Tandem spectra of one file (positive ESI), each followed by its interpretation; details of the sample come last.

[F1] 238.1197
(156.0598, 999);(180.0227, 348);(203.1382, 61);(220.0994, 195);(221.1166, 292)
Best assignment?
The ion is C11H21KNO2+. This ion alone may not settle the call. Some main peaks are unassigned, so the spectrum may be mixed. It comes off at 4.8 min.

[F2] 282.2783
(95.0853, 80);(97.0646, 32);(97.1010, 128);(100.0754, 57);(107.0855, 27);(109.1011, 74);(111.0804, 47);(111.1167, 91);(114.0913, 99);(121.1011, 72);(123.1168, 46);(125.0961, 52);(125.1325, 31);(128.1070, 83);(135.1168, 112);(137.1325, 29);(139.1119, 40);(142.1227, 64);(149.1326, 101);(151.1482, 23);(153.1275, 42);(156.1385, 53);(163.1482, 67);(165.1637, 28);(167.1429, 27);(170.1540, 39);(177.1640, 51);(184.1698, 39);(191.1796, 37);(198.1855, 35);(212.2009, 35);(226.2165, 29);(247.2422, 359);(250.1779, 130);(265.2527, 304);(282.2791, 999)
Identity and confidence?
Tentatively the lipid FA 18:1 amide (C18H35NO, [M+H]+). It comes off at 4.5 min.
Fragment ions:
  95.0853 = C7H11+
  97.0646 = C6H9O+
  97.1010 = C7H13+
  100.0754 = C5H10NO+
  107.0855 = C8H11+
  109.1011 = C8H13+
  111.0804 = C7H11O+
  111.1167 = C8H15+
  114.0913 = C6H12NO+
  121.1011 = C9H13+
  123.1168 = C9H15+
  125.0961 = C8H13O+
  125.1325 = C9H17+
  128.1070 = C7H14NO+
  135.1168 = C10H15+
  137.1325 = C10H17+
  139.1119 = C9H15O+
  142.1227 = C8H16NO+
  149.1326 = C11H17+
  151.1482 = C11H19+
  153.1275 = C10H17O+
  156.1385 = C9H18NO+
  165.1637 = C12H21+
  167.1429 = C11H19O+
  170.1540 = C10H20NO+
  184.1698 = C11H22NO+
  198.1855 = C12H24NO+
  212.2009 = C13H26NO+
  226.2165 = C14H28NO+
  247.2422 = C18H31+
  265.2527 = C18H33O+
  282.2791 = C18H36NO+ precursor

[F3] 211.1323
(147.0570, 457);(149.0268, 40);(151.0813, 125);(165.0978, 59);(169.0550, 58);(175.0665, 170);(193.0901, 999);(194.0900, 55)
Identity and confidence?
The ion is C12H19O3+. This scan alone may not settle the call. Some main peaks are unassigned, so the spectrum may be mixed. It comes off at 4.5 min.

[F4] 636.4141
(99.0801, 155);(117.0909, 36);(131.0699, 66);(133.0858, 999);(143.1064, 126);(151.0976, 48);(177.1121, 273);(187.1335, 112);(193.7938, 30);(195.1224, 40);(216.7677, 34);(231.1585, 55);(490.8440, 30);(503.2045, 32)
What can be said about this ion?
Tentative composition C28H62NO14+. It comes off at 4.1 min.
Possible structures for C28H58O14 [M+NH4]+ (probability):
  OCCOCCOCCOCCOCCOCCOCCCCOCCOCCOCCOCCOCCOCCO (in silico), p=0.08
  OCCOCCOCCOCCOCCOCCCCOCCOCCOCCOCCOCCOCCOCCO (in silico), p=0.03
  other, p=0.89
Fragment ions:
  99.0801 = C6H11O+
  131.0699 = C6H11O3+
  133.0858 = C6H13O3+
  143.1064 = C8H15O2+
  177.1121 = C8H17O4+
  187.1335 = C10H19O3+
  231.1585 = C12H23O4+

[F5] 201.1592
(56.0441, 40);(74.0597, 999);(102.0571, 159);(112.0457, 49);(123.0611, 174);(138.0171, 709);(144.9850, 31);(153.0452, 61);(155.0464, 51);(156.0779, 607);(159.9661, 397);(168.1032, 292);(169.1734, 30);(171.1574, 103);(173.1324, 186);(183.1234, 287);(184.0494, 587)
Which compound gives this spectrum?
Tentative composition C10H21N2O2+. Some main peaks are unassigned, so the spectrum may be mixed. It comes off at 4.0 min.

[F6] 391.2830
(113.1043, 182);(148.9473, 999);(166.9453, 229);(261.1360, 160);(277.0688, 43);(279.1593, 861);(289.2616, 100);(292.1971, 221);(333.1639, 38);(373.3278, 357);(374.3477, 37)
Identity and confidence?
Tentative composition C24H39O4+. Some main peaks are unassigned, so the spectrum may be mixed. It comes off at 4.7 min.

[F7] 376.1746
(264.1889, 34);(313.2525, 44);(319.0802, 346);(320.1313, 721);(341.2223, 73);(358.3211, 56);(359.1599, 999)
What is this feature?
Tentative composition C20H26NO6+. This scan alone may not settle the call. Some main peaks are unassigned, so the spectrum may be mixed. It comes off at 4.6 min.

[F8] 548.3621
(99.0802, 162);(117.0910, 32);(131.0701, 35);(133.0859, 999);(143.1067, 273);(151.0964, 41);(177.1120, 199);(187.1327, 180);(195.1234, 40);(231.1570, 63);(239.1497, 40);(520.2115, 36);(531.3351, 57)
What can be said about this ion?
Likely formula C24H50O12 ([M+NH4]+, ion C24H54NO12+). Class: Organooxygen compounds. It comes off at 4.0 min.
Fragment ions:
  99.0802 = C6H11O+
  133.0859 = C6H13O3+
  143.1067 = C8H15O2+
  151.0964 = C6H15O4+
  177.1120 = C8H17O4+
  187.1327 = C10H19O3+
  239.1497 = C10H23O6+
  531.3351 = C24H51O12+

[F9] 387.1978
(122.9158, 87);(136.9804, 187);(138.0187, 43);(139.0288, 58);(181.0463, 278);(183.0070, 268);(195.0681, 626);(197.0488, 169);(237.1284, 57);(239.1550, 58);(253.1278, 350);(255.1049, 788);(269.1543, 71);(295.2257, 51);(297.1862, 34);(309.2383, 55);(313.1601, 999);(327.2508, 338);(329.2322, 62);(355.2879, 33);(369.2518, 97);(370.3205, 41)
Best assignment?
Tentative composition C17H32NaO8+. This scan alone may not settle the call. It comes off at 4.5 min.

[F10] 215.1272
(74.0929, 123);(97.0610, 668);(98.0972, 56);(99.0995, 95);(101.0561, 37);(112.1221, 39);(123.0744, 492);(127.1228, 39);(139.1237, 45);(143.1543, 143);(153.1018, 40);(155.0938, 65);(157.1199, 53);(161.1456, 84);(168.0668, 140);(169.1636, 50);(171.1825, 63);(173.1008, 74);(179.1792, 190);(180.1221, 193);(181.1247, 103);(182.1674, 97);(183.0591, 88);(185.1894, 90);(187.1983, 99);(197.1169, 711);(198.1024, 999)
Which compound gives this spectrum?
Mass differences fit NH3 to 198.1024, H2O to 197.1169. Formula: undetermined. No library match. It comes off at 4.2 min.

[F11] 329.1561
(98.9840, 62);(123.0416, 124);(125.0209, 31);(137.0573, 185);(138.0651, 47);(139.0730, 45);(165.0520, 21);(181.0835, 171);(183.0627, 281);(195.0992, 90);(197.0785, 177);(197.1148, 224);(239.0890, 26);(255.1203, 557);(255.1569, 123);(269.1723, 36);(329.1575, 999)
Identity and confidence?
Mass differences fit C2H2O3 to 255.1569, C5H8O4 to 197.1148. Candidate ion formulas, none certain: C14H26NaO7+ (score 0.14, explains 100%). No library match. It comes off at 4.4 min.

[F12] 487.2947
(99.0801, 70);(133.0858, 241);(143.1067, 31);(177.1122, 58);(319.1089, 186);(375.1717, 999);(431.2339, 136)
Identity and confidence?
Likely formula C29H43O4P ([M+H]+, ion C29H44O4P+). It comes off at 3.9 min.
Possible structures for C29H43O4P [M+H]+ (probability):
  CC(C)(C)c1cc2c(c(C(C)(C)C)c1)OP(=O)(O)Oc1c(cc(C(C)(C)C)cc1C(C)(C)C)C2, p=0.52
  other, p=0.48
Fragment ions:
  99.0801 = C6H11O+
  319.1089 = C17H20O4P+
  375.1717 = C21H28O4P+
  431.2339 = C25H36O4P+

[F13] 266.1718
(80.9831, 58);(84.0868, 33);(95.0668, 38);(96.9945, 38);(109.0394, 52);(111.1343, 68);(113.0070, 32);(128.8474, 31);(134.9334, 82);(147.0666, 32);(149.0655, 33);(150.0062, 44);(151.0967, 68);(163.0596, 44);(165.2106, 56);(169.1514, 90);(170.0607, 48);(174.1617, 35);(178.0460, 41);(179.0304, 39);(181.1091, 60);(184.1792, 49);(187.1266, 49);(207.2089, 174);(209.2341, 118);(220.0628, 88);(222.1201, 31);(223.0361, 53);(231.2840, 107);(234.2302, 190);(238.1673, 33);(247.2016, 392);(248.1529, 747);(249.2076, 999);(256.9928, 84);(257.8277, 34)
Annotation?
Tentative composition C13H25NNaO3+. This ion alone may not settle the call. Some main peaks are unassigned, so the spectrum may be mixed. It comes off at 4.2 min.

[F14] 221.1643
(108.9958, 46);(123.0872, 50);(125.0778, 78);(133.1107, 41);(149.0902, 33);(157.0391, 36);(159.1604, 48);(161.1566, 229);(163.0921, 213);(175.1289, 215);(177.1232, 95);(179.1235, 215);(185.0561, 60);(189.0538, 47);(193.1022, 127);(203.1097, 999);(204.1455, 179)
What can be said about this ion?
Tentative composition C13H21N2O+. This scan alone may not settle the call. Some main peaks are unassigned, so the spectrum may be mixed. It comes off at 4.3 min.

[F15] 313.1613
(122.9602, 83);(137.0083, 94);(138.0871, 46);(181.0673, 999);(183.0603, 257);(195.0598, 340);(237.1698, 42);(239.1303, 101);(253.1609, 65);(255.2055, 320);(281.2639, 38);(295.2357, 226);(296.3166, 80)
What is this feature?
Tentative composition C14H26NaO6+. This scan alone may not settle the call. Some main peaks are unassigned, so the spectrum may be mixed. It comes off at 4.0 min.

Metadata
Organism or sample type: Homo sapiens
Mass spectrometer: LTQ Orbitrap Velos
Time: 3 hours
Treatment: mock infection
Material: Calu-3 2B4 cells
Method: lipidomics, positive mode
Data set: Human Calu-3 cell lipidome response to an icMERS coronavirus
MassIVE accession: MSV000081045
